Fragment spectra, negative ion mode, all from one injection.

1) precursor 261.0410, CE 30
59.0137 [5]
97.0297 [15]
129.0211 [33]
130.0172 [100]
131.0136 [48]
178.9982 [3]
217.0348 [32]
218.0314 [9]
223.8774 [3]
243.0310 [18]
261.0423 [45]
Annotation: Possibly a dimer of the ion at 130.0172. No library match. Formula: undetermined. Mass differences fit H2O to 243.0310. Small ions: 59.0137 C2H3O2-. Eluted at 688 s.

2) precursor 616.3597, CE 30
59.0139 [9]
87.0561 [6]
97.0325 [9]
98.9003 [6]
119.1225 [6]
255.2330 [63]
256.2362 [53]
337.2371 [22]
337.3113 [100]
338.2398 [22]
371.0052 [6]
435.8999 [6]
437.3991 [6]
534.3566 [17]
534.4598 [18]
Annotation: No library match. Formula: undetermined. Small ions: 87.0561 C3H7N2O-, 59.0139 C2H3O2-. The spectrum may be mixed. Eluted at 688 s.

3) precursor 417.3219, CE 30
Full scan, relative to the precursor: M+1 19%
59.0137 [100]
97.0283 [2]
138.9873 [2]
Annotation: Ion formula probably C23H45O6-. Eluted at 689 s.
Annotated peaks: 59.0137 C2H3O2-

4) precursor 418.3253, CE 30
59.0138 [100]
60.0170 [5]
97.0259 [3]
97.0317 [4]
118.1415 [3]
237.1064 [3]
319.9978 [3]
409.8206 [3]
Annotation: Ion formula probably C23H45O6-. The selected precursor is its M+1 isotope peak. Eluted at 689 s.

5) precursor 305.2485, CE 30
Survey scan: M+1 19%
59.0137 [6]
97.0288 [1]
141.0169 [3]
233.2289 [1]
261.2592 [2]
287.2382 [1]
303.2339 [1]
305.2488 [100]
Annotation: Ion C20H33O2-, likely [M-H]- of C20H34O2; structure open. Eluted at 691 s.
Annotated peaks: 305.2488 precursor; 287.2382 C20H31O- loss of H2O; 261.2592 C19H33- loss of CO2; 233.2289 C17H29- loss of C3H4O2; 97.0288 C5H5O2-; 59.0137 C2H3O2-

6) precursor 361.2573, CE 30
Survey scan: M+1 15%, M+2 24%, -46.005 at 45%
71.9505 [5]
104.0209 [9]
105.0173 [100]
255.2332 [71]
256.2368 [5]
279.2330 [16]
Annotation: Ion formula probably C19H37O6-. Another ion of the same compound would help confirm this. Much of the strong signal is not assigned to this ion. Eluted at 691 s.

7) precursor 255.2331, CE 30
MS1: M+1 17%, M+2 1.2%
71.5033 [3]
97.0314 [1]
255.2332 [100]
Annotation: The ion is C16H31O2-. Possibly formed in the source. Eluted at 692 s.

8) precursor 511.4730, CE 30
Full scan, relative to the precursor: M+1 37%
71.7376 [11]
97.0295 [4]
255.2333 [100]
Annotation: The ion is C32H63O4-. Eluted at 692 s.
Annotated peaks: 255.2333 C16H31O2-

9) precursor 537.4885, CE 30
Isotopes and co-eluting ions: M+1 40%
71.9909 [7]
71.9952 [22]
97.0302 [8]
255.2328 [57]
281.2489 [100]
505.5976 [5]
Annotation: Ion formula probably C34H65O4-. Eluted at 694 s.
Annotated peaks: 281.2489 C18H33O2-; 255.2328 C16H31O2-; 97.0302 C5H5O2-

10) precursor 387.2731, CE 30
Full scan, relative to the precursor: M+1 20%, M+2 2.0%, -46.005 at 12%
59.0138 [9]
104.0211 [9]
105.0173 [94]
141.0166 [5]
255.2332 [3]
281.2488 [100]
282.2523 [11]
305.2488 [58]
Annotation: Ion formula probably C21H39O6-. Another ion of the same compound would help confirm this. Eluted at 694 s.
Annotated peaks: 305.2488 C20H33O2- loss of CH6O4; 281.2488 C18H33O2- loss of C3H6O4; 59.0138 C2H3O2-

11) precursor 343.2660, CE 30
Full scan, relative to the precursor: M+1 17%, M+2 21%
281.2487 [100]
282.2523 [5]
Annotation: Ion formula probably C20H37O4-. The selected precursor is its M+2 isotope peak. Eluted at 695 s.

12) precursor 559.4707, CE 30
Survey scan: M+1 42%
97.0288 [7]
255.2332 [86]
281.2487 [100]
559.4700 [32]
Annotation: Ion formula probably C34H64NaO4-. Another ion of the same compound would help confirm this. Eluted at 695 s.
Annotated peaks: 559.4700 precursor; 281.2487 C18H33O2-; 255.2332 C16H31O2-; 97.0288 C5H5O2-

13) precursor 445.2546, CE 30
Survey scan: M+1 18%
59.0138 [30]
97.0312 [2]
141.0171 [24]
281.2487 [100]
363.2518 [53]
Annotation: A weak lead: FA 22:4, C22H36O2, [M+CF3COO]-. Another ion of the same compound would help confirm this. Eluted at 696 s.
Annotated peaks: 281.2487 C18H33O2- loss of C6H3F3O2; 141.0171 C4H4F3O2-; 59.0138 C2H3O2-

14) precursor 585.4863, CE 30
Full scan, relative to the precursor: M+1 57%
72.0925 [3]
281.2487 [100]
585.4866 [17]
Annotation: [M+Na-2H]- of C36H68O4; probably FAHFA 36:1, CCCCCCCCC=CCCCCCCCC(=O)OC(CCCCCCCCC)CCCCCCCC(=O)O or a near isomer. Another ion of the same compound would help confirm this. Eluted at 696 s.
Annotated peaks: 585.4866 precursor; 281.2487 C18H33O2-

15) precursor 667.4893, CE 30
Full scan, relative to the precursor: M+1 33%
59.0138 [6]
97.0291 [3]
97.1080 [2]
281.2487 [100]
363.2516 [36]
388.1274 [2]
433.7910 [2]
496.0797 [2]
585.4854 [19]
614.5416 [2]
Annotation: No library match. Ranked ion formulas (unconfirmed): C37H67N2O8- (score 0.13, explains 74%). Small ions: 59.0138 C2H3O2-. Eluted at 696 s.

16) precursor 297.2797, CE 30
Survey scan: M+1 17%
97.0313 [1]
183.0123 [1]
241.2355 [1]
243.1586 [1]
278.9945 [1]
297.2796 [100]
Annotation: Ion formula probably C19H37O2-. Eluted at 698 s.

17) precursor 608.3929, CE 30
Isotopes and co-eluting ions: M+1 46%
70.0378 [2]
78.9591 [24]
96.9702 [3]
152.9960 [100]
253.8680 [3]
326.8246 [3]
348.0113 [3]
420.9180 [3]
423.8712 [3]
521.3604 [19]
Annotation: Probably PS O-24:0, C30H60NO9P, as [M-H]-. Eluted at 701 s.
Annotated peaks: 521.3604 C27H54O7P- loss of C3H5NO2; 152.9960 C3H6O5P-; 78.9591 O3P-

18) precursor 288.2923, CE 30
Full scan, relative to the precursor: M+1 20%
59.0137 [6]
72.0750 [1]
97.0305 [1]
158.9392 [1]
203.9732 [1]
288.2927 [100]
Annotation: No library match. Ranked ion formulas (unconfirmed): C17H38NO2- (score 0.59, explains 58%). Small ions: 59.0137 C2H3O2-. Eluted at 702 s.

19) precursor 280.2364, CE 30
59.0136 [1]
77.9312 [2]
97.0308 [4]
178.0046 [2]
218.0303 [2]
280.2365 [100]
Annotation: Ion formula probably C18H31O2-. The selected precursor is its M+1 isotope peak. Eluted at 703 s.

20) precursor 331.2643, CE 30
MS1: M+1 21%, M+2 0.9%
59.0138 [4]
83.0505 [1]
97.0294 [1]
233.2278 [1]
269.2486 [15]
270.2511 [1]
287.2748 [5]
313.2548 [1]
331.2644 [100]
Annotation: The ion is C22H35O2-. Eluted at 710 s.

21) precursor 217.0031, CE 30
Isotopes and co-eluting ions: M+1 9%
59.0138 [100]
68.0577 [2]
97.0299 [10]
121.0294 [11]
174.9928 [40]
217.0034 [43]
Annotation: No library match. Ranked ion formulas (unconfirmed): C7H6ClN2O4- (score 0.09, explains 94%). Mass differences fit C2H2O to 174.9928. Small ions: 59.0138 C2H3O2-. Eluted at 710 s.

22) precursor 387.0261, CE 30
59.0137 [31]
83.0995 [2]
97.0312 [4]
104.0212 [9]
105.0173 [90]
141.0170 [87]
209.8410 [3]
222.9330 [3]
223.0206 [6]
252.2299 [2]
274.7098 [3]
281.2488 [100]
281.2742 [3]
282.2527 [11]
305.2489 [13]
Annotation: Reads as salt cluster ion (C10H15O10Na4-). The spectrum may be mixed. Eluted at 711 s.

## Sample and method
Organism: Mus musculus
Instrument: Thermo Q Exactive Plus Orbitrap
Material: Neuro2A cells
Method: negative ionization, reversed phase lipidomics
Time: 48 hours after transfection
Strain: N2A Piezo1 knockout cell line
Sample: chromatography: Reversed phase; Agilent InfinityLab Poroshell 120 EC-C18 (100 x 3mm,2.7um)
Study: Analysis of lipid profiles of N2A-Pz1-KO cells expressing tdTOMATO-vector (mock), TMEM120A, or TMEM120B
Repository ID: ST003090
